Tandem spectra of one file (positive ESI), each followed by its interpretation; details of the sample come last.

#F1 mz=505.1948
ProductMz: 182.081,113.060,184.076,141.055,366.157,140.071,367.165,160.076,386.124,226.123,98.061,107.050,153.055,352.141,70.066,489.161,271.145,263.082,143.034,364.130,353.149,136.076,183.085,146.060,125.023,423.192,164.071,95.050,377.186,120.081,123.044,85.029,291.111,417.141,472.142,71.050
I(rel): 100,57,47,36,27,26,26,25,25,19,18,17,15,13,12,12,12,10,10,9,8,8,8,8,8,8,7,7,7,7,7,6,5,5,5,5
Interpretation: By mass alone: 160.076 C10H10NO+, 153.055 C8H9O3+, 146.060 C9H8NO+, 143.034 C6H7O4+, 141.055 C7H9O3+, 140.071 C7H10NO2+, 136.076 C8H10NO+, 125.023 C6H5O3+, 123.044 C7H7O2+, 120.081 C8H10N+, 113.060 C6H9O2+, 107.050 C7H7O+, 98.061 C5H8NO+, 95.050 C6H7O+, 85.029 C4H5O2+. Retention time: 623 s.

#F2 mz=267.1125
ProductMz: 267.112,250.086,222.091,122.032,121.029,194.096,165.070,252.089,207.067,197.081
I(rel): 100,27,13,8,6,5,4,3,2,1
label: precursor,C16H12NO2+,C15H12NO+,-,C7H5O2+,C14H12N+,C13H9+,-,-,-
Interpretation: C16H15N2O2+; most likely C16H14N2O2 as [M+H]+. No structure assigned. Estimated probability 0.79. Retention time: 614 s.

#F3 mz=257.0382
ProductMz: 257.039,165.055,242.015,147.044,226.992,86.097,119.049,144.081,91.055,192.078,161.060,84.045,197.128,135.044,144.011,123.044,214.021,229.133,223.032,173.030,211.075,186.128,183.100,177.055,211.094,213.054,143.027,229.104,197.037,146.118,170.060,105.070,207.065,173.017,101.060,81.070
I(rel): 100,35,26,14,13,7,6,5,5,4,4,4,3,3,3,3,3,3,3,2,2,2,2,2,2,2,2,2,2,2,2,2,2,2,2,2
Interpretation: By mass alone: 91.055 C7H7+. Commonly read as 91.055 (benzyl or tropylium), though other structures fit. Retention time: 622 s.

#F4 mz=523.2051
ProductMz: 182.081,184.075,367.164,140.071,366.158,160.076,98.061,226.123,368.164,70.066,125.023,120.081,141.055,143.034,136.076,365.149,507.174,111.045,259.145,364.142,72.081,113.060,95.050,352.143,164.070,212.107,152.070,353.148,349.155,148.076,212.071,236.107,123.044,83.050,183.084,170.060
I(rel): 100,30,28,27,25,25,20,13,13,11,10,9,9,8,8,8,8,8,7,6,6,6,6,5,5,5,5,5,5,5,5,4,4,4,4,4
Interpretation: Formula candidates: C26H32N2NaO8+ (89% of fragment height). By mass alone: 160.076 C10H10NO+, 143.034 C6H7O4+, 141.055 C7H9O3+, 140.071 C7H10NO2+, 136.076 C8H10NO+, 125.023 C6H5O3+, 120.081 C8H10N+, 113.060 C6H9O2+, 111.045 C6H7O2+, 98.061 C5H8NO+, 95.050 C6H7O+, 72.081 C4H10N+. Retention time: 620 s.

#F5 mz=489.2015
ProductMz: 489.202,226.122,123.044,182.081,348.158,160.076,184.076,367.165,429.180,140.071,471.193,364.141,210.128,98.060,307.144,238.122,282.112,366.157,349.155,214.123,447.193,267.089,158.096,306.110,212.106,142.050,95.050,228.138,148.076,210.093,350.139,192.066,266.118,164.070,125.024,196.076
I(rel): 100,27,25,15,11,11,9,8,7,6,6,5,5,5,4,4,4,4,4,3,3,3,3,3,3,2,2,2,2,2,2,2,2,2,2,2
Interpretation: Formula candidates: C20H33N4O8S+ (100% of fragment height). Precursor loses H2O to 471.193, C2H2O to 447.193, C2H4O2 to 429.180. By mass alone: 160.076 C10H10NO+, 158.096 C11H12N+, 148.076 C9H10NO+, 142.050 C6H8NO3+, 140.071 C7H10NO2+, 125.024 C6H5O3+, 123.044 C7H7O2+, 98.060 C5H8NO+, 95.050 C6H7O+. Retention time: 627 s.

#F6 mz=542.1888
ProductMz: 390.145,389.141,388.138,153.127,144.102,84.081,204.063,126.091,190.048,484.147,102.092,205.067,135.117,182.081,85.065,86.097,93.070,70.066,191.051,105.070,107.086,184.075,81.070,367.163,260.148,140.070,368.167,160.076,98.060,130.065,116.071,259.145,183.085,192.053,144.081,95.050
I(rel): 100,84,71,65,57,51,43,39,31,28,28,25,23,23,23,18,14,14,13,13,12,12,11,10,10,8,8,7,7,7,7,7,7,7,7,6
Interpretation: By mass alone: 153.127 C10H17O+, 144.102 C7H14NO2+, 144.081 C10H10N+, 135.117 C10H15+, 130.065 C9H8N+, 126.091 C7H12NO+, 116.071 C5H10NO2+, 107.086 C8H11+, 105.070 C8H9+, 102.092 C5H12NO+, 98.060 C5H8NO+, 95.050 C6H7O+, 93.070 C7H9+, 86.097 C5H12N+, 85.065 C5H9O+, 84.081 C5H10N+, 81.070 C6H9+. Commonly read as 84.081 (lysine or pipecolate immonium), though other structures fit. Retention time: 614 s.

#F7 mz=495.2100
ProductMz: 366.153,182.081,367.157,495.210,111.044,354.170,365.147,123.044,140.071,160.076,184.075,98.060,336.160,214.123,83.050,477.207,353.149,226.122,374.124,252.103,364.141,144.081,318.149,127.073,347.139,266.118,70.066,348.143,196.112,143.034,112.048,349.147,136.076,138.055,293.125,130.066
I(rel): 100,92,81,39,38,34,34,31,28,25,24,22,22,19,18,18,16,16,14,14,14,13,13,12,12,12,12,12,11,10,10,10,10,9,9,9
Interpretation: By mass alone: 160.076 C10H10NO+, 144.081 C10H10N+, 143.034 C6H7O4+, 140.071 C7H10NO2+, 138.055 C7H8NO2+, 136.076 C8H10NO+, 130.066 C9H8N+, 123.044 C7H7O2+, 111.044 C6H7O2+, 98.060 C5H8NO+, 83.050 C5H7O+. Retention time: 623 s.

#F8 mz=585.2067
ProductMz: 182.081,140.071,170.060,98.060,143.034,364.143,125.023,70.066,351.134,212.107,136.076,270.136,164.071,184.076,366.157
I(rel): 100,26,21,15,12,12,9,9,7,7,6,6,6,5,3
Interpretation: By mass alone: 140.071 C7H10NO2+, 136.076 C8H10NO+, 125.023 C6H5O3+, 98.060 C5H8NO+, 70.066 C4H8N+. Retention time: 628 s.

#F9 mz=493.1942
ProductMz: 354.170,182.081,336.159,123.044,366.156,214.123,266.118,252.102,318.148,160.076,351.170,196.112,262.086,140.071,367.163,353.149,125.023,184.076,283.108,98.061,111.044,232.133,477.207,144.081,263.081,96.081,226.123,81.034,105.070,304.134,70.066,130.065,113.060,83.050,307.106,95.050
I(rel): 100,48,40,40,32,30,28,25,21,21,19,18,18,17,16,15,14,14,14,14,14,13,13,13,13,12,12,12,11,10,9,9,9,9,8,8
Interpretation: By mass alone: 160.076 C10H10NO+, 144.081 C10H10N+, 140.071 C7H10NO2+, 130.065 C9H8N+, 125.023 C6H5O3+, 123.044 C7H7O2+, 113.060 C6H9O2+, 111.044 C6H7O2+, 105.070 C8H9+, 98.061 C5H8NO+, 96.081 C6H10N+, 95.050 C6H7O+, 83.050 C5H7O+, 81.034 C5H5O+. Retention time: 629 s.

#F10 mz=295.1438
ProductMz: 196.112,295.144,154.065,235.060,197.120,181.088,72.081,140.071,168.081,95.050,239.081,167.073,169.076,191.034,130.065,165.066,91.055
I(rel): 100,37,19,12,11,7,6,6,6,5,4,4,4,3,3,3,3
label: C14H14N+,precursor,C11H8N+,-,C14H15N+•,-,C4H10N+,C7H10NO2+,C12H10N+,C6H7O+,C14H11N2O2+,-,-,-,-,-,-
Interpretation: Best ion formula, uncertain: C18H19N2O2+. Estimated probability 0.58. Retention time: 617 s.
Chance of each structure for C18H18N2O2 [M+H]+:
- 0.14 CC(=O)N1CC(=O)Nc2ccc(C)cc2C1c1ccccc1
- 0.86 none of these

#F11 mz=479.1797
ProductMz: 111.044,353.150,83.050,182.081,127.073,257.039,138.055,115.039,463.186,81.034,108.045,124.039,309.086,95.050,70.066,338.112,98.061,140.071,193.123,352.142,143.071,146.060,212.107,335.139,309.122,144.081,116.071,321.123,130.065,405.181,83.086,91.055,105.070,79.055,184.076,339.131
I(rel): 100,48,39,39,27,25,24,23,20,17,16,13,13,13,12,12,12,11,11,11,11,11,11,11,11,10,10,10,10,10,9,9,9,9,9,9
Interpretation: By mass alone: 144.081 C10H10N+, 143.071 C7H11O3+, 140.071 C7H10NO2+, 138.055 C7H8NO2+, 130.065 C9H8N+, 124.039 C6H6NO2+, 116.071 C5H10NO2+, 115.039 C5H7O3+, 111.044 C6H7O2+, 108.045 C6H6NO+, 105.070 C8H9+, 98.061 C5H8NO+, 95.050 C6H7O+, 91.055 C7H7+, 83.086 C6H11+, 83.050 C5H7O+, 81.034 C5H5O+, 79.055 C6H7+. Retention time: 623 s.

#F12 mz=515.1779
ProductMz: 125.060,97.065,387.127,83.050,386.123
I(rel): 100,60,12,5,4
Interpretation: Formula candidates: C25H31N4O4S2+ (100% of fragment height). By mass alone: 125.060 C7H9O2+, 97.065 C6H9O+. Retention time: 625 s.

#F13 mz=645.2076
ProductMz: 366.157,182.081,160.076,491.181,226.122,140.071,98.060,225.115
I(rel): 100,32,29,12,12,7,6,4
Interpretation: Formula candidates: C34H33N2O11+ (95% of fragment height). By mass alone: 160.076 C10H10NO+, 140.071 C7H10NO2+, 98.060 C5H8NO+. Retention time: 624 s.

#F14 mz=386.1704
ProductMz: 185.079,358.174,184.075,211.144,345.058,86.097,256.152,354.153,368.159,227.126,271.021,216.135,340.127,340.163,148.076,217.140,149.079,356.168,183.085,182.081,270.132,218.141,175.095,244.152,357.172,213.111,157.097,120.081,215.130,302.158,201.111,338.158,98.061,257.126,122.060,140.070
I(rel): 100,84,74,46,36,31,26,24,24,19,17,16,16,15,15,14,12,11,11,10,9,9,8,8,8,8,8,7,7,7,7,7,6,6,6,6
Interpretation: Precursor loses H2O to 368.159. By mass alone: 157.097 C7H13N2O2+, 148.076 C9H10NO+, 140.070 C7H10NO2+, 122.060 C7H8NO+, 120.081 C8H10N+, 98.061 C5H8NO+, 86.097 C5H12N+. Retention time: 614 s.

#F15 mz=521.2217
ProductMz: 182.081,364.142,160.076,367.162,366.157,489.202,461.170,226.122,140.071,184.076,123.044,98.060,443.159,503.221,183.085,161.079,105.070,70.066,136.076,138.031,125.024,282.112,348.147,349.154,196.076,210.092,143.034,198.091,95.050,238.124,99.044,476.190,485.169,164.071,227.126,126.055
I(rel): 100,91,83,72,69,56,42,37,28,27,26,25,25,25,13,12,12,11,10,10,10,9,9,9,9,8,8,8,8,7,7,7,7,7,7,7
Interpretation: By mass alone: 160.076 C10H10NO+, 143.034 C6H7O4+, 140.071 C7H10NO2+, 136.076 C8H10NO+, 126.055 C6H8NO2+, 125.024 C6H5O3+, 123.044 C7H7O2+, 105.070 C8H9+, 99.044 C5H7O2+, 98.060 C5H8NO+, 95.050 C6H7O+. Retention time: 619 s.

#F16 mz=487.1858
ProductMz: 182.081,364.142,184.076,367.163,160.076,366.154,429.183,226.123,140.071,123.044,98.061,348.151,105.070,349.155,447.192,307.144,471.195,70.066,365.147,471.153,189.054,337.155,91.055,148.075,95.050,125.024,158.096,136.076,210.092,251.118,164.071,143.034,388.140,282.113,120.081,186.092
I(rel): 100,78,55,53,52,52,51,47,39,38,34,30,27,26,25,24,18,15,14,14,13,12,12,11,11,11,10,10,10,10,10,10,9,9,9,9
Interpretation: Probably not a sample metabolite as such: calcium adduct ion, CaC18H38NO9Cl+. Estimated probability 0.53. Retention time: 622 s.

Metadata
Study organism: Streptomyces
Instrument: Q Exactive
Genotype: wild type
Extract: methanol
Title: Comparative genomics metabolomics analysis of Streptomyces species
